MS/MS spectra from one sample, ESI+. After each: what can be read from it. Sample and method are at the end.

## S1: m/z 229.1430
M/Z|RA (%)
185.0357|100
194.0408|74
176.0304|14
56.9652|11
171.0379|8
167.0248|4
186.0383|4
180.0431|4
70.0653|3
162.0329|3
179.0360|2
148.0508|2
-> Best ion formula, uncertain: C12H21O4+. This ion alone may not settle the call. Some main peaks are unassigned, so the spectrum may be mixed. Eluted at 3.4 min.

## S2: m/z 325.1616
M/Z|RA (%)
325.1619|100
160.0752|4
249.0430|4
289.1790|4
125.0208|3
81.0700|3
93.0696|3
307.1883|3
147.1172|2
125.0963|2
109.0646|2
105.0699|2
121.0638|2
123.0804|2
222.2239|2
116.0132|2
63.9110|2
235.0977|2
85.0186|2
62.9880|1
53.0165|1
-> Best ion formula, uncertain: C15H26NaO6+. A better scan would help confirm this. Eluted at 3.4 min.

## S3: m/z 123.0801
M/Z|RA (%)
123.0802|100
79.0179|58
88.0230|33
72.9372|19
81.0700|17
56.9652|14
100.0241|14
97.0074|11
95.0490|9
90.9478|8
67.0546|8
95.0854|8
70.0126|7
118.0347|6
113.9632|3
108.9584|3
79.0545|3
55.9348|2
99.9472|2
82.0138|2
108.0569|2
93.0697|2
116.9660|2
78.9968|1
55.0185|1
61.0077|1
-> C8H11O+; most likely C8H10O as [M+H]+. No structure assigned. Eluted at 3.4 min.

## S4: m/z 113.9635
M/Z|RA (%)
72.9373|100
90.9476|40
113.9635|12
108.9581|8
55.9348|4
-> Reads as iron adduct ion (FeC2H4NO+). Estimated probability 0.97. Eluted at 3.4 min.

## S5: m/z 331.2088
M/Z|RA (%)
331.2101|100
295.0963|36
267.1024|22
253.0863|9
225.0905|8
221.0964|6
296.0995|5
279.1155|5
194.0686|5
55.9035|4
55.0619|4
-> The ion is C15H32NaO6+. This ion alone may not settle the call. Eluted at 3.4 min.

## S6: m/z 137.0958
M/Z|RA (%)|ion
137.0961|100|C9H13O+ (precursor)
128.9505|69|
95.0854|47|C7H11+ (C2H2O lost)
67.0545|46|C5H7+ (C4H6O lost)
91.0541|41|C7H7+ (C2H6O lost)
93.0697|33|C7H9+ (C2H4O lost)
55.9348|32|
109.1007|31|C8H13+ (CO lost)
81.0699|27|C6H9+ (C3H4O lost)
95.0489|25|C6H7O+ (C3H6 lost)
119.0853|23|C9H11+ (H2O lost)
88.9683|19|
79.0544|18|C6H7+ (C3H6O lost)
69.0701|14|C5H9+ (C4H4O lost)
109.0646|12|C7H9O+ (C2H4 lost)
122.0363|11|
114.9710|10|
122.0725|9|C8H10O+•
69.0337|9|C4H5O+ (C5H8 lost)
55.0545|5|C4H7+ (C5H6O lost)
56.9652|5|
-> The ion is C9H13O+. Estimated probability 1.00. Eluted at 3.4 min.

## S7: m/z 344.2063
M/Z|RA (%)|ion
100.0755|100|C5H10NO+
227.1278|23|C12H19O4+
191.1063|21|
181.1219|17|C11H17O2+
163.1113|15|C11H15O+
111.0438|12|C6H7O2+
118.0860|10|C5H12NO2+
109.1012|8|C8H13+
153.1271|6|C10H17O+
67.0546|5|C5H7+
60.0450|5|C2H6NO+
81.0700|4|C6H9+
123.0421|4|
145.1006|4|C11H13+
135.1165|4|
209.1154|4|
137.0568|3|
101.0593|3|
80.0373|3|
84.0662|3|
-> C17H30NO6+; most likely C17H29NO6 as [M+H]+. No structure assigned. Estimated probability 0.73. Eluted at 3.4 min.

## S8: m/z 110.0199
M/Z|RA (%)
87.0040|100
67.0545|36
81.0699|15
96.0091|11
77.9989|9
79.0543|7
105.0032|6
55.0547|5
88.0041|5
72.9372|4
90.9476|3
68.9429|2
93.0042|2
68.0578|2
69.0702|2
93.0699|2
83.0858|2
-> No formula scored well. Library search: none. Eluted at 3.4 min.

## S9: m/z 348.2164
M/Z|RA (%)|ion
348.2164|100|C20H30NO4+ (precursor)
230.1535|32|C15H20NO+
101.0596|11|C5H9O2+
248.1642|10|C15H22NO2+
295.0959|9|
55.0547|6|C4H7+
83.0490|3|C5H7O+
267.1019|2|
202.1587|2|C14H20N+
231.1571|2|
118.0651|2|C8H8N+
59.0496|1|C3H7O+
249.1678|1|
296.0995|1|
81.0699|1|
92.0492|1|
83.0858|1|
342.7442|1|
-> Best ion formula, uncertain: C20H30NO4+. Estimated probability 0.89. Eluted at 3.5 min.
Structure candidates for C20H30NO4 [M]+, most likely first: O=C(O)CCCCCCCC=Cc1cccc[n+]1CCCCC(=O)O (in silico), p=0.13 | O=C(O)CCCCCCCC=Cc1ccc[n+](CCCCC(=O)O)c1 (in silico), p=0.04 | none of these, p=0.83

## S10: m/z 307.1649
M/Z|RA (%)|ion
289.1529|100|
150.0548|77|C8H8NO2+
272.1280|68|C16H18NO3+ (H2O + NH3 lost)
138.0913|50|C8H12NO+
122.0599|46|C7H8NO+
244.1333|30|C15H18NO2+ (CH5NO2 lost)
164.0707|27|C9H10NO2+
97.0647|24|C6H9O+
140.1068|22|C8H14NO+
230.1169|21|C14H16NO2+ (C2H7NO2 lost)
289.1803|21|
290.1378|20|C16H20NO4+ (NH3 lost)
95.0855|15|C7H11+
108.0443|13|C6H6NO+
271.1687|11|
244.1115|10|
131.0855|10|C10H11+
121.0646|10|C8H9O+
121.1011|10|C9H13+
67.0546|10|C5H7+
81.0696|9|C6H9+
152.0704|8|C8H10NO2+
109.0646|8|C7H9O+
57.0338|8|C3H5O+
214.2250|8|
123.0433|8|C7H7O2+
109.1009|7|C8H13+
151.0742|7|C9H11O2+
-> The ion is C16H23N2O4+. Estimated probability 0.98. Eluted at 3.5 min.

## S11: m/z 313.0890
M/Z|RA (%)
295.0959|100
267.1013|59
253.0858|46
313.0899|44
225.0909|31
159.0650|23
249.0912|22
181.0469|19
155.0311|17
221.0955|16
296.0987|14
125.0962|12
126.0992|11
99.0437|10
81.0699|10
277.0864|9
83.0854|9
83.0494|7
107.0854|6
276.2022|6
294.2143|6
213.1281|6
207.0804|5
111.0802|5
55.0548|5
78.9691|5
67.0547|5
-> C12H18NaO8+; most likely C12H18O8 as [M+Na]+. No structure assigned. Some main peaks are unassigned, so the spectrum may be mixed. Eluted at 3.5 min.

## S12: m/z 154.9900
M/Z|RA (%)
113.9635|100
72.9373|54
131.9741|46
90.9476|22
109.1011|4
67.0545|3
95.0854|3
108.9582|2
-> Reads as inorganic or metal-containing ion. Estimated probability 0.80. Eluted at 3.6 min.

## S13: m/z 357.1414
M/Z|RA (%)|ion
325.1154|100|C16H18N2NaO4+ (CH4O lost)
281.1255|40|C15H18N2NaO2+ (C2H4O3 lost)
357.1420|39|C17H22N2NaO5+ (precursor)
326.1183|9|
282.1290|4|
299.1359|4|C15H20N2NaO3+ (C2H2O2 lost)
209.0774|4|
197.0798|3|
123.0419|3|
-> C17H22N2NaO5+; most likely C17H22N2O5 as [M+Na]+. No structure assigned. Class: Carboxylic acids and derivatives. Estimated probability 0.80. Eluted at 3.6 min.

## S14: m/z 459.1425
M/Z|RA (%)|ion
423.1217|100|C27H19O5+ (2 H2O lost)
441.1315|15|C27H21O6+ (H2O lost)
424.1278|11|
272.1852|9|
353.1153|9|
123.0415|9|
384.1803|8|
323.7486|8|
413.1397|8|
126.1484|6|
-> Best ion formula, uncertain: C27H23O7+. This ion alone may not settle the call. Estimated probability 0.82. Eluted at 3.6 min.

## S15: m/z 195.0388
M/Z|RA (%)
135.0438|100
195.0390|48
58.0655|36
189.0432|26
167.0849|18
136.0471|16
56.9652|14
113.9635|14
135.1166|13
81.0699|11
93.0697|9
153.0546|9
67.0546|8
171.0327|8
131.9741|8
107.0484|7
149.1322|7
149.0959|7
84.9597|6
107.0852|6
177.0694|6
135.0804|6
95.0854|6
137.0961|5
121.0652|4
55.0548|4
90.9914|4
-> No formula scored well. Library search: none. Eluted at 3.6 min.

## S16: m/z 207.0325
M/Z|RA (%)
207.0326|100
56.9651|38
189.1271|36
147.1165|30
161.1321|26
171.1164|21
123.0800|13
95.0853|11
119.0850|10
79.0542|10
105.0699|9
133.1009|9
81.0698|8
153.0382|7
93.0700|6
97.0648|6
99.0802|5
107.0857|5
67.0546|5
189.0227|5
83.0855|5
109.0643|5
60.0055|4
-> Losses from the precursor: H2O to 189.0227. Low-mass fragments fit 109.0643 C7H9O+, 99.0802 C6H11O+, 97.0648 C6H9O+, 83.0855 C6H11+, 81.0698 C6H9+, 79.0542 C6H7+. No formula scored well. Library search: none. Eluted at 3.6 min.

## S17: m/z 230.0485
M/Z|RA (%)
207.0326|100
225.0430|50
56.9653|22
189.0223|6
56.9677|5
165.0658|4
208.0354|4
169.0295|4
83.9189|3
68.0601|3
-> Reads as siloxane background ion. Estimated probability 0.95. Eluted at 3.6 min.

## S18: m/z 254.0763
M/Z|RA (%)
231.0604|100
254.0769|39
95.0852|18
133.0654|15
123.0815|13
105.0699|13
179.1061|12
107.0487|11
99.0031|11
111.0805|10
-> Low-mass fragments fit 107.0487 C7H7O+. No formula scored well. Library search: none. Eluted at 3.6 min.

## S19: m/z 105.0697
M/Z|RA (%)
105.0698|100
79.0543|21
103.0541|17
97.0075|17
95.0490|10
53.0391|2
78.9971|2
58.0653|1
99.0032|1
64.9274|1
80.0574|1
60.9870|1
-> The ion is C8H9+. Eluted at 3.6 min.

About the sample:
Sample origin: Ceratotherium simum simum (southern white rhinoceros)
Instrument: Q Exactive
Study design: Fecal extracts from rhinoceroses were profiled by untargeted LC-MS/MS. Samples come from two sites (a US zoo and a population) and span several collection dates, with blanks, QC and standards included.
Sex: female
Material: feces
Health: healthy
Latitude and longitude as deposited: 32.88 N, 117.23 W
Method: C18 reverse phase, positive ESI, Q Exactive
Setting: zoo
Extract: methanol-water (1:1)
Study: SD Zoo - Rhino fecal samples 2019
Tags: Rhino, fecal
